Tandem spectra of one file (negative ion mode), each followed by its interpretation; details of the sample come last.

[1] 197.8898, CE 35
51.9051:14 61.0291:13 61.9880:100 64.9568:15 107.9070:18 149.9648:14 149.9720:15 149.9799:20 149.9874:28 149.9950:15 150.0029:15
Likely inorganic or metal-containing ion. A better scan would help confirm this. (p = 0.78). RT 0.1 min.

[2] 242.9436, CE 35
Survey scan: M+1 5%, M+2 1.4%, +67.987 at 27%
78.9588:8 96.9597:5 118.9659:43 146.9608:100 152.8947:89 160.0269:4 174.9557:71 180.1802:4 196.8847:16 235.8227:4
Likely inorganic or metal-containing ion. (p = 0.80). RT 0.1 min.

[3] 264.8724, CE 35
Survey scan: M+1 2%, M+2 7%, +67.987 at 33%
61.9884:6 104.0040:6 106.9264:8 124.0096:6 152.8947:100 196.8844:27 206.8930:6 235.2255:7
Likely inorganic or metal-containing ion. (p = 0.80). RT 0.1 min.

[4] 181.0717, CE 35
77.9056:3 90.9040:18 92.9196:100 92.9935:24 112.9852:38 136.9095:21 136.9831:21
Best ion formula, uncertain: C6H13O6-. This spectrum alone may not be enough to confirm it. Some main peaks are unassigned, so the spectrum may be mixed. The spectrum may be mixed. RT 0.1 min.

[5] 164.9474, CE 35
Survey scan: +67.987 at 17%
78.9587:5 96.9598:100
Likely inorganic or metal-containing ion. (p = 0.80). RT 0.1 min.

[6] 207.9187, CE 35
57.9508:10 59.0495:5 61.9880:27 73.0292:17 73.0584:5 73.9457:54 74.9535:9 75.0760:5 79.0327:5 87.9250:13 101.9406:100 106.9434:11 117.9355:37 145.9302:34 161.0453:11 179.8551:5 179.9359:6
Likely inorganic or metal-containing ion. (p = 0.80) The spectrum may be mixed. RT 0.1 min.

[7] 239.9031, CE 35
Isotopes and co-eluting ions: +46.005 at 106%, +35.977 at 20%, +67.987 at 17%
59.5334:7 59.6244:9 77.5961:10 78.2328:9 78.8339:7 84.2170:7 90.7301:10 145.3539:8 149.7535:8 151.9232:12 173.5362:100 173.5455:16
Likely inorganic or metal-containing ion. A better scan would help confirm this. (p = 0.78). RT 0.1 min.

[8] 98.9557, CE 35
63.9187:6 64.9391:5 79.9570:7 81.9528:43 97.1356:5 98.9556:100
Likely inorganic or metal-containing ion. (p = 0.65). RT 0.1 min.

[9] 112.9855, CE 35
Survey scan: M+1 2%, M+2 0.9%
67.0190:4 68.9954:100[CF3- loss of CO2] 69.0342:10 75.9963:5 81.8793:4 84.9904:9[CF3O- loss of CO] 93.0503:4
Likely Trifluoroacetic acid, O=C(O)C(F)(F)F (C2HF3O2, [M-H]-). (p = 0.81). RT 0.1 min.
Ranked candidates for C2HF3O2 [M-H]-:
Trifluoroacetic acid, O=C(O)C(F)(F)F: 0.81
none of these: 0.19

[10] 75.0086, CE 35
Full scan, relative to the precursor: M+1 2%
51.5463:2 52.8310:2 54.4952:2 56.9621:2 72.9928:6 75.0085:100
Best ion formula, uncertain: C2H3O3-. Possibly formed in the source. RT 0.1 min.

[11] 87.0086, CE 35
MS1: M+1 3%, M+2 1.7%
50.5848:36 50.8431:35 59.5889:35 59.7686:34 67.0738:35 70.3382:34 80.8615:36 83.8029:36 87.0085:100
Best ion formula, uncertain: C3H3O3-. This ion alone may not settle the call. Some main peaks are unassigned, so the spectrum may be mixed. RT 0.1 min.

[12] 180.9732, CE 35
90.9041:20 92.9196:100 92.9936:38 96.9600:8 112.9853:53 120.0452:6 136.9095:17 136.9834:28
Best ion formula, uncertain: C3HF3NaO4-. This ion alone may not settle the call. Some main peaks are unassigned, so the spectrum may be mixed. The spectrum may be mixed. RT 0.1 min.

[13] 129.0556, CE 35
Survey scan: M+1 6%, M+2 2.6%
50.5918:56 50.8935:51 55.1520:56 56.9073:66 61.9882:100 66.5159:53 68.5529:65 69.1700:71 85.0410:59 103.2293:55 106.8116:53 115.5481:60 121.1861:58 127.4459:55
Best ion formula, uncertain: C6H9O3-. A better scan would help confirm this. Some main peaks are unassigned, so the spectrum may be mixed. RT 0.2 min.

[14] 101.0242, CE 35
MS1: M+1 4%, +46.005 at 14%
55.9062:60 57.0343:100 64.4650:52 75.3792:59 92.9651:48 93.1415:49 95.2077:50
Best ion formula, uncertain: C4H5O3-. Some main peaks are unassigned, so the spectrum may be mixed. RT 0.2 min.

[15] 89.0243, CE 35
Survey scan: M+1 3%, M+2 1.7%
58.0697:1 60.9929:2[CHO3- loss of C2H4] 65.9999:1 71.0136:3[C3H3O2- loss of H2O] 89.0241:100[C3H5O3- precursor]
Ion C3H5O3-, likely [M-H]- of C3H6O3; structure open. (p = 0.78). RT 0.2 min.
Ranked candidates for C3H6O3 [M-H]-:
Dihydroxyacetone, O=C(CO)CO: 0.38
none of these: 0.62

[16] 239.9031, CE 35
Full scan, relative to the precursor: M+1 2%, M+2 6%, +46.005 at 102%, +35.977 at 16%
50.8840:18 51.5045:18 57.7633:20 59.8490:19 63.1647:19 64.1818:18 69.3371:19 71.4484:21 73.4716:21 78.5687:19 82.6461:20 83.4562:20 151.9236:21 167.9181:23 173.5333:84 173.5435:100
Likely iron adduct ion: FeC3H4O7S-. (p = 0.71). RT 0.2 min.

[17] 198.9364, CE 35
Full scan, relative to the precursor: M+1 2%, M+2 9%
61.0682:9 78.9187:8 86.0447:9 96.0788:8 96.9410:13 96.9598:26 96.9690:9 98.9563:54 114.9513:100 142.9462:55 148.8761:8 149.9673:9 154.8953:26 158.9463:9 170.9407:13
Likely inorganic or metal-containing ion. (p = 0.80). RT 0.2 min.

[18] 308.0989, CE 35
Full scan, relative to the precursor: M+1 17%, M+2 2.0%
50.0587:4 87.0084:100[C3H3O3-] 98.0609:16[C5H8NO-] 101.9407:20 115.8422:4 129.8808:6 145.8754:9 145.9306:9 170.0458:8[C7H8NO4- loss of C4H10O5] 173.8703:9 183.0795:4 189.8655:9 217.8607:12 289.9063:5
[M-H]- of C11H19NO9; best candidate, uncertain: N-acetylneuraminate, CC(=O)NC1C(O)CC(O)(C(=O)O)OC1C(O)C(O)CO. Likely class: Organooxygen compounds. (p = 0.57). RT 0.2 min.
Ranked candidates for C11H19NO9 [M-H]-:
N-acetylneuraminate, CC(=O)NC1C(O)CC(O)(C(=O)O)OC1C(O)C(O)CO: 0.57
Aceneuramic acid, CC(=O)NC(C(O)CC(=O)C(=O)O)C(O)C(O)C(O)CO: 0.10
none of these: 0.33

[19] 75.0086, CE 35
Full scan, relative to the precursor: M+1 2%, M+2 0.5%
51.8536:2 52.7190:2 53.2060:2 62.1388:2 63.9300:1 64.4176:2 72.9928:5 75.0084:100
Composition C2H3O3-; not identified further. A better scan would help confirm this. RT 0.2 min.

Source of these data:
Source: Homo sapiens
Acquired on: Thermo Fusion Tribrid Orbitrap
Study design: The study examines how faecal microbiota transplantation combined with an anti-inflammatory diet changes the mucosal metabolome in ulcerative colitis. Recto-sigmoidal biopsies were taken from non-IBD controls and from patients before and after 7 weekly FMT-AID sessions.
Sample metadata: clinical group: non-IBD control; treatment: none (non-IBD control); material: colon biopsy; sample source: Biopsy; chromatography: Reversed phase; ACQUITY UPLC CSH C18 (100 x 1 mm, 1.7 um)
Data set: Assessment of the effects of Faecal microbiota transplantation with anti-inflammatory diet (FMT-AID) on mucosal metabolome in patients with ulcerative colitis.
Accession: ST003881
